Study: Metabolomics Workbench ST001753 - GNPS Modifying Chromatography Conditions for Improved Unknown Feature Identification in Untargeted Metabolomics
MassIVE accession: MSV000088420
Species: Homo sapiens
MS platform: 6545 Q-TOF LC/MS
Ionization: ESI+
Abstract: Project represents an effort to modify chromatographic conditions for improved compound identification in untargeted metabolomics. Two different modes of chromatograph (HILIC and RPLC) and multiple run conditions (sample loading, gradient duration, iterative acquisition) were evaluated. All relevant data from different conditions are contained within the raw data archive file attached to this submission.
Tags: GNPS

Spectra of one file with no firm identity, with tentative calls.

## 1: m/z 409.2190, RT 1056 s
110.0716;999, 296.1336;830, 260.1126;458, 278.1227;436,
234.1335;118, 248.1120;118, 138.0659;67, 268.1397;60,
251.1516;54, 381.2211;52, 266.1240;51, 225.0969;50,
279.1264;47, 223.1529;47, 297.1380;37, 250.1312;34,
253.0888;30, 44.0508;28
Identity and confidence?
Best ion formula, uncertain: C18H29N6O5+.
Fragment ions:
- 381.2211 = C17H29N6O4+
- 296.1336 = C12H18N5O4+
- 278.1227 = C12H16N5O3+
- 268.1397 = C11H18N5O3+
- 266.1240 = C11H16N5O3+
- 260.1126 = C12H14N5O2+
- 248.1120 = C11H14N5O2+
- 225.0969 = C9H13N4O3+
- 223.1529 = C10H23O5+
- 138.0659 = C6H8N3O+
- 110.0716 = C5H8N3+

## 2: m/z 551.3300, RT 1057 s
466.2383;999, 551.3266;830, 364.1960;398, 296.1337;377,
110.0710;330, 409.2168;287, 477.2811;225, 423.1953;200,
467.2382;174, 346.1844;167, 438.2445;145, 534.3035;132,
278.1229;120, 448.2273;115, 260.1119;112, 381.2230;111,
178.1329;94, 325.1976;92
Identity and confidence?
Ranked ion formulas (unconfirmed): C24H47N4O10+ (95% of fragment height). Neutral losses: NH3 to 534.3035.

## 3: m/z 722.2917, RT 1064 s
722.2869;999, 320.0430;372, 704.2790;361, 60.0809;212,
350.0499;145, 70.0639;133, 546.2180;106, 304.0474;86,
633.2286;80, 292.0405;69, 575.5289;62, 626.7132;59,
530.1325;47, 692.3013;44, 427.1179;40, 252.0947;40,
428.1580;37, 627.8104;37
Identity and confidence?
Ranked ion formulas (unconfirmed): C37H44N3O12+ (82% of fragment height). Neutral losses: H2O to 704.2790. Low-mass fragments fit 70.0639 C4H8N+, 60.0809 C3H10N+. Possible markers: 70.0639 (proline immonium).

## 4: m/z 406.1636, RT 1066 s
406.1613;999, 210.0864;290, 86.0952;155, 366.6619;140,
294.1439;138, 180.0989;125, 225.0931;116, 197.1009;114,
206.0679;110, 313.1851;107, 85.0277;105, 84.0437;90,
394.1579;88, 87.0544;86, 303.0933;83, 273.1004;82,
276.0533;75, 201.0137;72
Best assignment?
Low-mass fragments fit 87.0544 C3H7N2O+, 86.0952 C5H12N+. Possible markers: 86.0952 (leucine or isoleucine immonium).

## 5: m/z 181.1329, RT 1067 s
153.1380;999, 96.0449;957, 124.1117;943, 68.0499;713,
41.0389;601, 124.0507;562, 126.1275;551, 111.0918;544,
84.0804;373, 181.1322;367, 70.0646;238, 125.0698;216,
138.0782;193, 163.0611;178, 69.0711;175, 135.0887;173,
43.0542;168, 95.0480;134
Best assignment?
Best ion formula, uncertain: C10H17N2O+. Possibly formed in the source.
Fragment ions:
- 181.1322 = C10H17N2O+ precursor
- 153.1380 = C9H17N2+
- 138.0782 = C7H10N2O+•
- 126.1275 = C8H16N+
- 125.0698 = C6H9N2O+
- 124.1117 = C8H14N+
- 111.0918 = C6H11N2+
- 96.0449 = C5H6NO+
- 95.0480 = C6H7O+
- 84.0804 = C5H10N+
- 70.0646 = C4H8N+
- 68.0499 = C4H6N+
- 43.0542 = C3H7+
- 41.0389 = C3H5+

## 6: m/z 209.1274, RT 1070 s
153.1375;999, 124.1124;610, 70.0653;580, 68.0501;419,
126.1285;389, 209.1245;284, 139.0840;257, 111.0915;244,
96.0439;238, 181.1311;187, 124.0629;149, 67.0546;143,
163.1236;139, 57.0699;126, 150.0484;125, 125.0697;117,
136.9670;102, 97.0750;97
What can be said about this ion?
Best ion formula, uncertain: C11H17N2O2+. A better scan would help confirm this.
Fragment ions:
- 163.1236 = C10H15N2+
- 153.1375 = C9H17N2+
- 126.1285 = C8H16N+
- 125.0697 = C6H9N2O+
- 124.1124 = C8H14N+
- 124.0629 = C6H8N2O+•
- 111.0915 = C6H11N2+
- 97.0750 = C5H9N2+
- 96.0439 = C5H6NO+
- 70.0653 = C4H8N+
- 68.0501 = C4H6N+
- 67.0546 = C5H7+
- 57.0699 = C4H9+

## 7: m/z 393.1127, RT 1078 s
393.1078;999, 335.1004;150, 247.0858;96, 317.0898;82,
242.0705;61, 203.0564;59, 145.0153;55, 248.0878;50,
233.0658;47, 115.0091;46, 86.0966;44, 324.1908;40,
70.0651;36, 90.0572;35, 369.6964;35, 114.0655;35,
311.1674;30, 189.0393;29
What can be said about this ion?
Low-mass fragments fit 86.0966 C5H12N+, 70.0651 C4H8N+. Possible markers: 86.0966 (leucine or isoleucine immonium), 70.0651 (proline immonium).

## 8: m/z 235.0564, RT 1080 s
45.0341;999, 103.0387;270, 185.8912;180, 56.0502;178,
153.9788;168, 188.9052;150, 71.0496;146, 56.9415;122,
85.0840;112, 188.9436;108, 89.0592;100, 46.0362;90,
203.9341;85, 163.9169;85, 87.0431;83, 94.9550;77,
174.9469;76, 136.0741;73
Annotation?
Ranked ion formulas (unconfirmed): C7H11N2O7+ (43% of fragment height). Low-mass fragments fit 103.0387 C4H7O3+, 89.0592 C4H9O2+, 87.0431 C4H7O2+, 71.0496 C4H7O+, 45.0341 C2H5O+.
